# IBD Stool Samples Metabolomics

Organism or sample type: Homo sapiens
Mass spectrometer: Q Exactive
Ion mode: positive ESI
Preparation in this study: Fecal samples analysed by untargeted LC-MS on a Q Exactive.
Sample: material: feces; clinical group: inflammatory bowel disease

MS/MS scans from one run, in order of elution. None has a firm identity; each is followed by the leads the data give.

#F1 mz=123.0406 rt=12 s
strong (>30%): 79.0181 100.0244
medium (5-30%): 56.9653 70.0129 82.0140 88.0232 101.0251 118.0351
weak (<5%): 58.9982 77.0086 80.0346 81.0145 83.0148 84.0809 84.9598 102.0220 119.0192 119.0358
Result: Probably not a sample metabolite as such: magnesium adduct ion, MgC4H7N2O+. This scan alone may not settle the call.

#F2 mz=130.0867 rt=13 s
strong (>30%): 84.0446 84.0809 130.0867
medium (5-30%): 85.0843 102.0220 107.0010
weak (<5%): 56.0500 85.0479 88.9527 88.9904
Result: Precursor loses CH2O2 to 84.0809, C2H6O to 84.0446. Likely formula C6H11NO2 ([M+H]+, ion C6H12NO2+). This scan alone may not settle the call.
Possible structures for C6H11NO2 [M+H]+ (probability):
8% 2-iminohexanoic acid, CCCCC(=N)C(=O)O
6% 2-imino-3-methylpentanoic acid, CCC(C)C(=N)C(=O)O
86% not listed

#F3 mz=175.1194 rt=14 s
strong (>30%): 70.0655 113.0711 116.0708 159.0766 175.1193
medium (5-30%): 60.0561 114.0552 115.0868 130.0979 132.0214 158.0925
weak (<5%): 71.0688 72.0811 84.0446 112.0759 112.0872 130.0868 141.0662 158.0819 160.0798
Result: [M+H]+ of C6H14N4O2, probably Arginine, NC(N)=NCCCC(N)C(=O)O. Likely class: Carboxylic acids and derivatives.
Possible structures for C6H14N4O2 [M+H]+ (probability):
88% Arginine, NC(N)=NCCCC(N)C(=O)O
12% not listed

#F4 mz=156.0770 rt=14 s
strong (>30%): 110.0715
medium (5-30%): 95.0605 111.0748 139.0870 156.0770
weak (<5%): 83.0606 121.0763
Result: Precursor loses CH2O2 to 110.0715. Main product ions: 110.0715 C5H8N3+, 95.0605 C5H7N2+. [M+H]+ of C6H9N3O2, probably histidine, NC(Cc1c[nH]cn1)C(=O)O.
Possible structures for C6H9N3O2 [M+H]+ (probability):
89% histidine, NC(Cc1c[nH]cn1)C(=O)O
11% not listed

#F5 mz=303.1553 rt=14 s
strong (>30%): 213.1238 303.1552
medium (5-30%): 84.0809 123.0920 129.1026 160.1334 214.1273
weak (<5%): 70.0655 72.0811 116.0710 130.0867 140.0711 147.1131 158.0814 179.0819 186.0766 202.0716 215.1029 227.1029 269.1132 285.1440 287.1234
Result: Precursor loses C6H12O6 to 123.0920. Ion formula probably C13H23N2O6+. This spectrum alone may not be enough to confirm it.
Possible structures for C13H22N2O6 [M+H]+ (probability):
34% Mycosporine glutaminol, COC1=C(NC(CO)CCC(N)=O)CC(O)(CO)CC1=O
4% Mycosporine-ornithine, COC1=C(NCCCC(N)C(=O)O)CC(O)(CO)CC1=O
62% not listed

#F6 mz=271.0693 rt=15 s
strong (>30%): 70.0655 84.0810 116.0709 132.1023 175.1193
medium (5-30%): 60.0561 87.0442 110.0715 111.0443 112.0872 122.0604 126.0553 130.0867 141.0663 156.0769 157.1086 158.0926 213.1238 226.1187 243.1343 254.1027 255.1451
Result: Ion formula probably C9H16KN2O5+. Another ion of the same compound would help confirm this.

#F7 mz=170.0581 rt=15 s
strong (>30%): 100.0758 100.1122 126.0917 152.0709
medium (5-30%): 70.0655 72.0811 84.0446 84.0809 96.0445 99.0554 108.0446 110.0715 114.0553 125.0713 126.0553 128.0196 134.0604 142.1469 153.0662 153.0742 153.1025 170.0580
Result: Ion formula probably C6H13KNO2+. Another ion of the same compound would help confirm this. Some main peaks are unassigned, so the spectrum may be mixed.

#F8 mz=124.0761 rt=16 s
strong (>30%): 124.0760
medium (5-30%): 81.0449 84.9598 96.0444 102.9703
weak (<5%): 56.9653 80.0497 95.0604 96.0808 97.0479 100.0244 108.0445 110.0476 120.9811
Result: Precursor loses C2H4 to 96.0444. The ion is C7H10NO+. This scan alone may not settle the call.

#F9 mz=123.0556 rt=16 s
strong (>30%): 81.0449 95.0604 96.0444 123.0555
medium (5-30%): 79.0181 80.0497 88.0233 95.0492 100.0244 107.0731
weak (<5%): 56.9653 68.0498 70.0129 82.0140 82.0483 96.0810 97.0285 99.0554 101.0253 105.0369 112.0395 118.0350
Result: Precursor loses HCN to 96.0444, CO to 95.0604, C2H2O to 81.0449, HNCO to 80.0497. Assigned ions: 96.0444 C5H6NO+, 95.0604 C5H7N2+, 81.0449 C4H5N2+, 80.0497 C5H6N+, 79.0181 C5H3O+. Likely formula C6H6N2O ([M+H]+, ion C6H7N2O+).
Possible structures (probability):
40% 2-Acetylpyrazine, CC(=O)c1cnccn1 as [M+H]+
7% imidazole propionate, O=C(O)CCc1c[nH]cn1 as [M+H-H2O]+
53% not listed

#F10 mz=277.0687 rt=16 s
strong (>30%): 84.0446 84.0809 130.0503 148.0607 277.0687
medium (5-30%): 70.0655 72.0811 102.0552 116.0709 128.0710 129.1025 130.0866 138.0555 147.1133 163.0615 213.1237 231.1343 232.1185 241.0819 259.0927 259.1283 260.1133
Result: Fragments with one fitting formula: 148.0607 C5H10NO4+, 130.0866 C6H12NO2+, 130.0503 C5H8NO3+, 129.1025 C6H13N2O+, 102.0552 C4H8NO2+, 84.0809 C5H10N+, 84.0446 C4H6NO+, 70.0655 C4H8N+.

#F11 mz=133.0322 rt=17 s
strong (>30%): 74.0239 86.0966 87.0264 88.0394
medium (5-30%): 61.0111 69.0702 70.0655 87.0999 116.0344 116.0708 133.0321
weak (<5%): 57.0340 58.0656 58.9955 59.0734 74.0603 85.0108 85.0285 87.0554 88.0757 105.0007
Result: Precursor loses CH2O2 to 87.0264. Fragments with one fitting formula: 69.0702 C5H9+.

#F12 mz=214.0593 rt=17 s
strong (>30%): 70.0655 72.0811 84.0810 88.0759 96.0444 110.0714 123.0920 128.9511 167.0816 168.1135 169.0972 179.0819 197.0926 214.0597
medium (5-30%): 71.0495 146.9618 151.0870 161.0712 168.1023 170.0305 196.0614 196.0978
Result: Peaks explained: 84.0810 C5H10N+, 70.0655 C4H8N+. Likely formula C6H13N3O3 ([M+K]+, ion C6H13KN3O3+).

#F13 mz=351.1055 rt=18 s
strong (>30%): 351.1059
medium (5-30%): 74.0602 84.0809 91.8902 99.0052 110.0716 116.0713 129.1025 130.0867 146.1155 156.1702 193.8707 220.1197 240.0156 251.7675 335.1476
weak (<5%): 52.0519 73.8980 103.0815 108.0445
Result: Fragments with one fitting formula: 130.0867 C6H12NO2+, 129.1025 C6H13N2O+, 116.0713 C5H10NO2+, 110.0716 C5H8N3+, 108.0445 C6H6NO+, 84.0809 C5H10N+, 74.0602 C3H8NO+.

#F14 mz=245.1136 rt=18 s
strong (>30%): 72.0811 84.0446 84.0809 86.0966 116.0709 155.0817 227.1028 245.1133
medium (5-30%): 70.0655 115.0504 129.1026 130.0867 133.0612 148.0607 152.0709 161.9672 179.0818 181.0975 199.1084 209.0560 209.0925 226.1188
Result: Precursor loses H2O to 227.1028, 2 H2O to 209.0925, CH2O2 + H2O to 181.0975, C5H7NO3 to 116.0709. [M+H]+ of C10H16N2O5; a weak lead is Glu-Pro, NC(CCC(=O)O)C(=O)N1CCCC1C(=O)O or something close to it.
Possible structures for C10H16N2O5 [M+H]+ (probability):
52% Glu-Pro, NC(CCC(=O)O)C(=O)N1CCCC1C(=O)O
48% not listed

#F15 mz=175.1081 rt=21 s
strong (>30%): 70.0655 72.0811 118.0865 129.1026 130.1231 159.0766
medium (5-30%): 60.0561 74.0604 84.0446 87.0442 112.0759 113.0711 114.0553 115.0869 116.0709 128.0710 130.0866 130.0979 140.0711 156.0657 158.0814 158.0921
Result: Precursor loses NH3 to 158.0814, H2O + NH3 to 140.0711, CH2O2 to 129.1026. Fragments: 129.1026 C6H13N2O+, 72.0811 C4H10N+. Likely Gly-Val, CC(C)C(NC(=O)CN)C(=O)O or a close isomer (C7H14N2O3, [M+H]+).
Possible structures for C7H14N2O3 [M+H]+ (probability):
85% Gly-Val, CC(C)C(NC(=O)CN)C(=O)O
15% not listed

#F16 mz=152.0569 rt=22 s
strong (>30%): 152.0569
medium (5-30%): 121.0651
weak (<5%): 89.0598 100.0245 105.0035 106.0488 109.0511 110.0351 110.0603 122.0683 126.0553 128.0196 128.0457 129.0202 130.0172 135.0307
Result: Precursor loses NH3 to 135.0307. The ion is C5H6N5O+.

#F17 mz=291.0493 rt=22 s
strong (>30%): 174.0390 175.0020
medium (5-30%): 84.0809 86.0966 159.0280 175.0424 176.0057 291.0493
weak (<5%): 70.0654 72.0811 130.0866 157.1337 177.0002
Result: [M+K]+ of C10H12N4O4; a weak lead is Deoxyinosine, O=c1[nH]cnc2c1ncn2C1CC(O)C(CO)O1 or something close to it. Another ion of the same compound would help confirm this.

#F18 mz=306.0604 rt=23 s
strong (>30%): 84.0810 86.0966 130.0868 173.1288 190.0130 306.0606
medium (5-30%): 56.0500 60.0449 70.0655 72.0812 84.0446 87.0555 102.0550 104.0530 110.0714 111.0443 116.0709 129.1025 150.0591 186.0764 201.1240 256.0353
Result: Main product ions: 130.0868 C6H12NO2+, 84.0810 C5H10N+. Likely formula C10H13N5O4 ([M+K]+, ion C10H13KN5O4+).
Possible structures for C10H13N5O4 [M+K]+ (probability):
17% 2'-Deoxyguanosine, N=c1nc(O)c2ncn(C3CC(O)C(CO)O3)c2[nH]1
5% Nc1nc(=O)c2ncn(C3OC(CO)CC3O)c2[nH]1
78% not listed

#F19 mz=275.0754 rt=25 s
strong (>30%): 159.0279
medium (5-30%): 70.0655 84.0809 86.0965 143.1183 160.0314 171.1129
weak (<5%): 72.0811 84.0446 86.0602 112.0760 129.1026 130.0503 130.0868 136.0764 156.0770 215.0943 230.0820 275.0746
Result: Fragment formulas: 159.0279 C5H4N4NaO+, 84.0809 C5H10N+, 70.0655 C4H8N+. [M+Na]+ of C10H12N4O4, probably Deoxyinosine, O=c1[nH]cnc2c1ncn2C1CC(O)C(CO)O1.
Possible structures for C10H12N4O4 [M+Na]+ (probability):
74% Deoxyinosine, O=c1[nH]cnc2c1ncn2C1CC(O)C(CO)O1
26% not listed

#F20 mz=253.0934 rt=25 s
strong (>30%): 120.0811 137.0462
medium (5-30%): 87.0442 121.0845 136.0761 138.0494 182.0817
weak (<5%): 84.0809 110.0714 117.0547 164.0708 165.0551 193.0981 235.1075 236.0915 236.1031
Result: [M+H]+ of C10H12N4O4, probably Deoxyinosine, O=c1[nH]cnc2c1ncn2C1CC(O)C(CO)O1. Likely class: Purine nucleosides.
Possible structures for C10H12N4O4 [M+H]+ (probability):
74% Deoxyinosine, O=c1[nH]cnc2c1ncn2C1CC(O)C(CO)O1
26% not listed

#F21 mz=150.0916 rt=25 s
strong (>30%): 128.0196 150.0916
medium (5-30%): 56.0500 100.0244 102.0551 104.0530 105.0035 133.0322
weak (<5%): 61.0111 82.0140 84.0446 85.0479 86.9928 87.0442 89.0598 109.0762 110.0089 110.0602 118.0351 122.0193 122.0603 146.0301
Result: Ion formula probably C9H12NO+. Another ion of the same compound would help confirm this.

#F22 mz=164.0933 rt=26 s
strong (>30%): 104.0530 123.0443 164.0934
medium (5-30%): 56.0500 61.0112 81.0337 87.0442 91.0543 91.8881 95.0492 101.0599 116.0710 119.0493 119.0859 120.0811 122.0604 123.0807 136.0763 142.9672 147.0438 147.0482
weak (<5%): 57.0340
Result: Ion formula probably C7H10N5+.
